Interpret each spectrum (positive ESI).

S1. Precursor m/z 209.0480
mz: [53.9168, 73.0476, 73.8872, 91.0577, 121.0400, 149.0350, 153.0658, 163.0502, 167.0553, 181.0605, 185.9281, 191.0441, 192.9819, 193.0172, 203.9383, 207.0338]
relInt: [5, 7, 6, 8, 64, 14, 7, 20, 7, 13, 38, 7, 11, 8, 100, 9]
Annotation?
Reads as inorganic or metal-containing ion. This scan alone may not settle the call. Estimated probability 0.78. Retention time: 5.5 min.

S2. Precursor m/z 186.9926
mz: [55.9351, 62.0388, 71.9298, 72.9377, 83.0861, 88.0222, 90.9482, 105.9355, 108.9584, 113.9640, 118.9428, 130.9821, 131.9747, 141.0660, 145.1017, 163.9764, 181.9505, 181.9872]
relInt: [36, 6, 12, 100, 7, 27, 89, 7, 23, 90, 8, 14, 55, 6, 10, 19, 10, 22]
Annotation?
Reads as inorganic or metal-containing ion. Estimated probability 0.80. Retention time: 5.5 min.

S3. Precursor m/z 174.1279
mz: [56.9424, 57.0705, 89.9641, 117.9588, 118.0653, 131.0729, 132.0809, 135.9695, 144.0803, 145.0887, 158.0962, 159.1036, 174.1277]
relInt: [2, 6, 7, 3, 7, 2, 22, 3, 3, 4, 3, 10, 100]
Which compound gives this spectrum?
[M+H]+ of C12H15N; best candidate, uncertain: 2,2,4-Trimethyl-1,2-dihydroquinoline, CC1=CC(C)(C)Nc2ccccc21. Estimated probability 0.64. Retention time: 5.4 min.
Assigned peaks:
- 174.1277 precursor
- 158.0962 C11H12N+ (CH4 lost)
- 145.0887 C10H11N+•
- 144.0803 C10H10N+ (C2H6 lost)
- 132.0809 C9H10N+ (C3H6 lost)
- 131.0729 C9H9N+•
- 118.0653 C8H8N+ (C4H8 lost)
- 57.0705 C4H9+ (C8H7N lost)
Ranked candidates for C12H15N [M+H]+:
- 2,2,4-Trimethyl-1,2-dihydroquinoline, CC1=CC(C)(C)Nc2ccccc21 0.64
- 3-tert-butyl-1H-indole, CC(C)(C)c1c[nH]c2ccccc12 0.06
- 2-tert-butyl-3H-indole, CC(C)(C)C1=Nc2ccccc2C1 0.04
- something else 0.26

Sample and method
Organism or sample type: Desmonostoc sp. PCC 7906
MS platform: Q Exactive HF
Preparation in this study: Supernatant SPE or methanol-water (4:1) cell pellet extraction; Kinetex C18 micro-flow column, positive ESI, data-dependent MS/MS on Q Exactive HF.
Material: cell pellet
Extract: methanol-water (4:1)
Method: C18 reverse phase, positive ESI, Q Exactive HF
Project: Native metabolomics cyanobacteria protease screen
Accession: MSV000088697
